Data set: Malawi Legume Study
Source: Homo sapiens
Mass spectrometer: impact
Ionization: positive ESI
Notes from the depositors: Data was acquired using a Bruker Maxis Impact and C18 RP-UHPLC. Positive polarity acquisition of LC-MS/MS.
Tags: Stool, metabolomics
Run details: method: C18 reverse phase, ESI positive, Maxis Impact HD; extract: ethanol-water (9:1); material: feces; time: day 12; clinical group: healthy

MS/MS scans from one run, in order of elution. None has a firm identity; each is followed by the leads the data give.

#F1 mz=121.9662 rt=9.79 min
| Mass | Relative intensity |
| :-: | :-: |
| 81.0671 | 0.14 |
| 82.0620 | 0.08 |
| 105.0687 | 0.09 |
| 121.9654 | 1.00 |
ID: Reads as inorganic or metal-containing ion. A better scan would help confirm this.

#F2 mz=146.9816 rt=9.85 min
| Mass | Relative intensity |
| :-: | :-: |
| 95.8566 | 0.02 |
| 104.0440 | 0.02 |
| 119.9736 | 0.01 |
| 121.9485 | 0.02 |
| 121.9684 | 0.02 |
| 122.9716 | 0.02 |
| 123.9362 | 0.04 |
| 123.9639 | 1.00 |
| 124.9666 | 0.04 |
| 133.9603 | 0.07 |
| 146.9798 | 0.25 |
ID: Reads as inorganic or metal-containing ion.

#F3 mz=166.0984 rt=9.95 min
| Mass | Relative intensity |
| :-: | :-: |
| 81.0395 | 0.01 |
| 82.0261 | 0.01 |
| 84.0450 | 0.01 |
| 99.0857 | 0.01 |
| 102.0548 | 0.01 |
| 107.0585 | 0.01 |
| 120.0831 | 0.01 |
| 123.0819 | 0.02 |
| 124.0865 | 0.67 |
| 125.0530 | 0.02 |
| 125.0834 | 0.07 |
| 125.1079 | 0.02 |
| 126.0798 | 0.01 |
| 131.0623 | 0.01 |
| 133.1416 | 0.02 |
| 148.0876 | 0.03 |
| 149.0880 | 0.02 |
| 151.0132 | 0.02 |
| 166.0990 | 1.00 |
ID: C8H12N3O+; most likely C8H11N3O as [M+H]+. No structure assigned. A better scan would help confirm this.
Peaks: m/z 166.0990 precursor; m/z 124.0865 C6H10N3+ (C2H2O lost)

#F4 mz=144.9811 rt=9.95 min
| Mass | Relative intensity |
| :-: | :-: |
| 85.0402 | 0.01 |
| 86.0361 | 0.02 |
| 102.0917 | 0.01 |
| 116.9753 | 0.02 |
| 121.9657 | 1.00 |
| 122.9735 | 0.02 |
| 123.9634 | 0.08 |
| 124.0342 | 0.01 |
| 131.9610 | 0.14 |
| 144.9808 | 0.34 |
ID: Reads as inorganic or metal-containing ion.

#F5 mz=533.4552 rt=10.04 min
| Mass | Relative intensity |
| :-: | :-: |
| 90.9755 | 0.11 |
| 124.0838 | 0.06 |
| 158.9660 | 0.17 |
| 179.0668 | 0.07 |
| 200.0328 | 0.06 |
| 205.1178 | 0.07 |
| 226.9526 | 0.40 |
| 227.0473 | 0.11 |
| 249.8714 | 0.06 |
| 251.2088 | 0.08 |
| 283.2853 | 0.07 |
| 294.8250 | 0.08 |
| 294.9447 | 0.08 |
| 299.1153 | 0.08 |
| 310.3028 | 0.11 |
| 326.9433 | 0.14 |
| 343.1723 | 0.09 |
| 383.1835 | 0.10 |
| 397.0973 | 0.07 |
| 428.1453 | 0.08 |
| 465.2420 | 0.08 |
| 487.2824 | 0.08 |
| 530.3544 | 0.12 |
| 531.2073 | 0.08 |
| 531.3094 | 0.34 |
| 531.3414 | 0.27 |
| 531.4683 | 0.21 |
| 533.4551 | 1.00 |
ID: Tentative composition C32H62NaO4+. Another ion of the same compound would help confirm this. Some main peaks are unassigned, so the spectrum may be mixed.

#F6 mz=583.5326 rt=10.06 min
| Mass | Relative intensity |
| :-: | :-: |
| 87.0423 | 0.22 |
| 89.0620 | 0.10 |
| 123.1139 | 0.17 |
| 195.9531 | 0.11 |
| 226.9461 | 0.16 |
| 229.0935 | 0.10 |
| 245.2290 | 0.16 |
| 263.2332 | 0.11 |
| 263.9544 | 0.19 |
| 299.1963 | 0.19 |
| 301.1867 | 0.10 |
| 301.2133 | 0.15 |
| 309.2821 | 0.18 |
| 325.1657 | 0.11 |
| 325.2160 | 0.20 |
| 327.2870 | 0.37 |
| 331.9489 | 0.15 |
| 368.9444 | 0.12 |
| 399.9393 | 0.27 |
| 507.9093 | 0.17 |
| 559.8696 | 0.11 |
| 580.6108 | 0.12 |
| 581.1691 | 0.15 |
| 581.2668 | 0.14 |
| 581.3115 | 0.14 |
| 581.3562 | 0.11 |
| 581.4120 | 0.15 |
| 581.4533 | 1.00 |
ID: Tentative composition C36H71O5+. A better scan would help confirm this. Some main peaks are unassigned, so the spectrum may be mixed.

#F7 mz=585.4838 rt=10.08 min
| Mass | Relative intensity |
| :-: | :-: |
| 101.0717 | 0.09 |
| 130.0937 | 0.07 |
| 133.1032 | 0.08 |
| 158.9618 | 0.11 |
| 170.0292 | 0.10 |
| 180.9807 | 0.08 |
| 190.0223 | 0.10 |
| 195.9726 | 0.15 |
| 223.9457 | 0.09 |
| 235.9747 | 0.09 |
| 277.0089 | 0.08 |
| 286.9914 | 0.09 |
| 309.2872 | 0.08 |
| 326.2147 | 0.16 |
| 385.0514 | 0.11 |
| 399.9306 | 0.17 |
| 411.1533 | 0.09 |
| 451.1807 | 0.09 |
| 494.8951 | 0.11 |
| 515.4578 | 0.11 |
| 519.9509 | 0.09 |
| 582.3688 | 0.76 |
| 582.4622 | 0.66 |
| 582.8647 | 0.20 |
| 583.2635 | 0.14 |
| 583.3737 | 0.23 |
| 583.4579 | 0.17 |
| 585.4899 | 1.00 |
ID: Tentative composition C36H66NaO4+. A better scan would help confirm this. Some main peaks are unassigned, so the spectrum may be mixed.

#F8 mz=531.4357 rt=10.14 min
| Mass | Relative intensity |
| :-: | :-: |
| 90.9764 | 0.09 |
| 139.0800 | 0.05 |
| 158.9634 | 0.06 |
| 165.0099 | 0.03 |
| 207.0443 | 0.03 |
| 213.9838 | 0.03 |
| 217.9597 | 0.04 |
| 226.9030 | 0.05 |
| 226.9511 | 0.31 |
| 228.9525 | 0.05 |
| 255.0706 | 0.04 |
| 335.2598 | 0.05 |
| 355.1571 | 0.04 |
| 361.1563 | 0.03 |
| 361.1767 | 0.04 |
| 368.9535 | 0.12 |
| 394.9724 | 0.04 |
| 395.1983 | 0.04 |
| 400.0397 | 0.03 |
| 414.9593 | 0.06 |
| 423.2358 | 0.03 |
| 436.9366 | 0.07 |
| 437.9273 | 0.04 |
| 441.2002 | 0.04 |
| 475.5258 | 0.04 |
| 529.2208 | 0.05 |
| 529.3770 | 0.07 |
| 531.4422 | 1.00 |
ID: Tentative composition C32H60NaO4+. Another ion of the same compound would help confirm this.

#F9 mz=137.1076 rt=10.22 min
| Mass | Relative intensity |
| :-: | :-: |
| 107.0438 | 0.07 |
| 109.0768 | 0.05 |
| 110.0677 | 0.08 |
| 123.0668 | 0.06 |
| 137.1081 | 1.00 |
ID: C8H13N2+; most likely C8H12N2 as [M+H]+. No structure assigned.

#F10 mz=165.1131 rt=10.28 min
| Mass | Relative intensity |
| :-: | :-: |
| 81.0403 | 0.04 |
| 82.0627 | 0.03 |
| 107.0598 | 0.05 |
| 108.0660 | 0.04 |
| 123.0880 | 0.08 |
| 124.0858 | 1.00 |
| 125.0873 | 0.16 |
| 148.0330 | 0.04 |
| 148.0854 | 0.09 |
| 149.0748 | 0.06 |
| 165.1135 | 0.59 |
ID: Tentative composition C8H13N4+. A better scan would help confirm this.
Peaks: m/z 165.1135 precursor; m/z 124.0858 C6H10N3+ (C2H3N lost); m/z 107.0598 C6H7N2+ (C2H6N2 lost)

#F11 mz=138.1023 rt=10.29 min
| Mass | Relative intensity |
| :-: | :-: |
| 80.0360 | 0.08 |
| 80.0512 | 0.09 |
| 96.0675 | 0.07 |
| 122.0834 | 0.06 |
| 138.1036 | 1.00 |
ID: C7H12N3+; most likely C7H11N3 as [M+H]+. No structure assigned.
Chance of each structure for C7H11N3 [M+H]+: 0.11 N-methyl-1-(4-methyl-1H-pyrazin-3-yl)methanimine, CN=CC1=CNC=CN1C; 0.89 other

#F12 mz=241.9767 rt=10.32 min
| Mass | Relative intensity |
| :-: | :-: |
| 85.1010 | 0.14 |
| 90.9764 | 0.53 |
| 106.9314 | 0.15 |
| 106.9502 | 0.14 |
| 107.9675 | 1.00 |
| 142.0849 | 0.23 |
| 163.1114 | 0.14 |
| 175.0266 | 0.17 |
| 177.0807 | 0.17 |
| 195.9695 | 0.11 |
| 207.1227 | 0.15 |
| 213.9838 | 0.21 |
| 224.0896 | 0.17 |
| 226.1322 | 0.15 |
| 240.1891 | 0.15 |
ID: Tentative composition C10H6KNO2P+. A better scan would help confirm this.

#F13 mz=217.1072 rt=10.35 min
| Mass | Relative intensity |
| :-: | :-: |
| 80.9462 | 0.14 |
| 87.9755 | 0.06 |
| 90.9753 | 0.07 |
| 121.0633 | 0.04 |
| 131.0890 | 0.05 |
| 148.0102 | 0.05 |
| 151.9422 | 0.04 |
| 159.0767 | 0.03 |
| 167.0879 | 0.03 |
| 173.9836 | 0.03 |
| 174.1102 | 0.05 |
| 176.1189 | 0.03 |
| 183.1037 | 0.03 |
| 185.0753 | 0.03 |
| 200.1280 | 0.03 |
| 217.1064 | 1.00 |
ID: Reads as inorganic or metal-containing ion. A better scan would help confirm this.

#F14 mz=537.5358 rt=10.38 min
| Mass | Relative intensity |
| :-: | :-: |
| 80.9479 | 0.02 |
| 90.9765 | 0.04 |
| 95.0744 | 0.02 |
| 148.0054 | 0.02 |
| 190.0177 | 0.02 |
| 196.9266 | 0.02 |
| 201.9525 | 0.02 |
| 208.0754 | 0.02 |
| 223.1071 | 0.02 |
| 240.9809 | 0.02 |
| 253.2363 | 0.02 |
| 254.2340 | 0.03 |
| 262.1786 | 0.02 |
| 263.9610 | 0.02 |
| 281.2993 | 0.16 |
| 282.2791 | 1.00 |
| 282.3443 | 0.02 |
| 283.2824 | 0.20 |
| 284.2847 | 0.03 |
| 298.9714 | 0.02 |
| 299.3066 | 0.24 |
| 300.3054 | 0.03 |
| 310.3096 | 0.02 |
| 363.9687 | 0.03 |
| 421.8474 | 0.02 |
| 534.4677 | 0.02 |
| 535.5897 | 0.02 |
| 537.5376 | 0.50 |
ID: [M+H]+ of C34H68N2O2; a weak lead is N-[2-(hexadecanoylamino)ethyl]hexadecanamide, CCCCCCCCCCCCCCCC(=O)NCCNC(=O)CCCCCCCCCCCCCCC or something close to it. Class: Fatty Acyls. A better scan would help confirm this.
Peaks: m/z 537.5376 precursor; m/z 299.3066 C18H39N2O+; m/z 282.2791 C18H36NO+
Chance of each structure for C34H68N2O2 [M+H]+: 0.59 N-[2-(hexadecanoylamino)ethyl]hexadecanamide, CCCCCCCCCCCCCCCC(=O)NCCNC(=O)CCCCCCCCCCCCCCC; 0.41 other

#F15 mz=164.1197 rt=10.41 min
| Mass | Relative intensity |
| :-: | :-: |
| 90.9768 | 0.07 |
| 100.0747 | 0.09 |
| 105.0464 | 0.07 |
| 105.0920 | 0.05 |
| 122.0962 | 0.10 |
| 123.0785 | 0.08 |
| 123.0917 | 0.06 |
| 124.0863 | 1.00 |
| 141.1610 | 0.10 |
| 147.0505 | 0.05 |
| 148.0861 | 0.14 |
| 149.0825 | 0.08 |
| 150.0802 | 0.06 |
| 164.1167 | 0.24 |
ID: Tentative composition C9H14N3+.
Peaks: m/z 164.1167 precursor; m/z 148.0861 C8H10N3+ (CH4 lost); m/z 124.0863 C6H10N3+ (C3H4 lost); m/z 123.0917 C7H11N2+ (C2H3N lost); m/z 122.0962 C8H12N+ (CH2N2 lost)

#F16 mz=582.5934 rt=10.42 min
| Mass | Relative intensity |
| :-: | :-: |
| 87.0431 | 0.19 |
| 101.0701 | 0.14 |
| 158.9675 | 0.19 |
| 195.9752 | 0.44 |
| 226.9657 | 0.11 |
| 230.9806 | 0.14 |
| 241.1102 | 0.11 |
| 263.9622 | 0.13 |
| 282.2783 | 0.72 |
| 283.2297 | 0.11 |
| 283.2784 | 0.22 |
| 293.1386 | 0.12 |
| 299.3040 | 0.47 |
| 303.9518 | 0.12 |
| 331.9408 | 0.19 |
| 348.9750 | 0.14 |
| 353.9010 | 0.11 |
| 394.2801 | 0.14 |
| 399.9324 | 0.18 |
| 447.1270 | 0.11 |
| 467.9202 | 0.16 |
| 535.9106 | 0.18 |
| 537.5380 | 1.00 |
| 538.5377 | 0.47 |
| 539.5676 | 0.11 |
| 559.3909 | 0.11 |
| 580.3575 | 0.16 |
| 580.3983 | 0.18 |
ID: Tentative composition C36H76N3O2+. A better scan would help confirm this.

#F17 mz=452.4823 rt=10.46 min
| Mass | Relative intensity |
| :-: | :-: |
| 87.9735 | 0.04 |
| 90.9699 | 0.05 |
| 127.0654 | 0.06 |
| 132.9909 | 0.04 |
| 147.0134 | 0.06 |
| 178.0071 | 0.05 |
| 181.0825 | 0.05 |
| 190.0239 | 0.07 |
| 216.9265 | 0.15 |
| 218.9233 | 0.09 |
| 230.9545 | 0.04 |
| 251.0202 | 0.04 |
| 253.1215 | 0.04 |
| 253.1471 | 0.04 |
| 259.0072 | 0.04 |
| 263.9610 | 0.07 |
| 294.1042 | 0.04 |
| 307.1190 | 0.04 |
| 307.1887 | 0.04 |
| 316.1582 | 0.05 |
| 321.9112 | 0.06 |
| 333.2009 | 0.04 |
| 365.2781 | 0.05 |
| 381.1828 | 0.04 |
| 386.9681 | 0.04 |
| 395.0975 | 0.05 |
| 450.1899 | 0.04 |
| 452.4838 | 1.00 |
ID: Tentative composition C30H62NO+. A better scan would help confirm this.

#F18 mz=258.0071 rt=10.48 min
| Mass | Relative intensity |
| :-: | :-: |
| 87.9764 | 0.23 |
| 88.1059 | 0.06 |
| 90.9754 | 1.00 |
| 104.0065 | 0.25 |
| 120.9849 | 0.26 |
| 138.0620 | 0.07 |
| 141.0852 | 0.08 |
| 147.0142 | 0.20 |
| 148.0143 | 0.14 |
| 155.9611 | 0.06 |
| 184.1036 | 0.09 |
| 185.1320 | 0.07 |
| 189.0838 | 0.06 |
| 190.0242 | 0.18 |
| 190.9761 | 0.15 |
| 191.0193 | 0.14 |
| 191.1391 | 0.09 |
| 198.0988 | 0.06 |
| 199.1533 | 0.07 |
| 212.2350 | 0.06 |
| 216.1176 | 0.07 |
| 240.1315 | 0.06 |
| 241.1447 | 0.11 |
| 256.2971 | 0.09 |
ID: Reads as inorganic or metal-containing ion. A better scan would help confirm this.

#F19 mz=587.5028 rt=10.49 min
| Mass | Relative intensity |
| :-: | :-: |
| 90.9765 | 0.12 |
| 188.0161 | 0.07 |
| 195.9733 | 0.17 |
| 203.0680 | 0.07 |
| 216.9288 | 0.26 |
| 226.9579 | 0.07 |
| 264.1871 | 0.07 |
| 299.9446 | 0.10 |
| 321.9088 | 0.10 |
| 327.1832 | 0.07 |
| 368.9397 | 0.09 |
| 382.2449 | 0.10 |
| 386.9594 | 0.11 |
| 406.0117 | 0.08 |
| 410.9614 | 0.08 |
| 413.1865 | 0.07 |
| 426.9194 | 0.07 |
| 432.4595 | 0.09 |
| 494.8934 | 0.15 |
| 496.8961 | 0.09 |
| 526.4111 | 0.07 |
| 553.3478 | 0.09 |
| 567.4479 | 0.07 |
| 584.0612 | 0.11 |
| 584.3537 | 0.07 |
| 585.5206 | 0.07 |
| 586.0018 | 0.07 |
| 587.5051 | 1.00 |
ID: Tentative composition C36H68NaO4+. Another ion of the same compound would help confirm this.

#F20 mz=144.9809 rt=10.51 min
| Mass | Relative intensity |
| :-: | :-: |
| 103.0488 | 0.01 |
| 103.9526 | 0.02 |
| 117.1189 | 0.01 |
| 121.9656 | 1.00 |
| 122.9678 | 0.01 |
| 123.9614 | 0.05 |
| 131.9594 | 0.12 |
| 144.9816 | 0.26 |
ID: Reads as inorganic or metal-containing ion.

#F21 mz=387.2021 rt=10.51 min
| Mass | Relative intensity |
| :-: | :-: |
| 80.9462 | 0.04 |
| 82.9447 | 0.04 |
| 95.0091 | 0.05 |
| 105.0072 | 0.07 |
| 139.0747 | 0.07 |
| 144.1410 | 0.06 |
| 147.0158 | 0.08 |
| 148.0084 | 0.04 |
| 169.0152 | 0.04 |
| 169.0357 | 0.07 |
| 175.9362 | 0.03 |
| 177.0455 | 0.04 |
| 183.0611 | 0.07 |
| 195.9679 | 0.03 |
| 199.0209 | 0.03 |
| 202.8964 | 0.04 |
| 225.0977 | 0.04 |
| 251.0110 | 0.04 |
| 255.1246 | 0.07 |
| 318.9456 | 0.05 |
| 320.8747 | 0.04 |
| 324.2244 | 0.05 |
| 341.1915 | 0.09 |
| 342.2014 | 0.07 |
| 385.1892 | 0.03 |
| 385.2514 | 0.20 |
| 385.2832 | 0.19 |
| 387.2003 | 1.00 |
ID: Tentative composition C20H27N4O4+. A better scan would help confirm this.
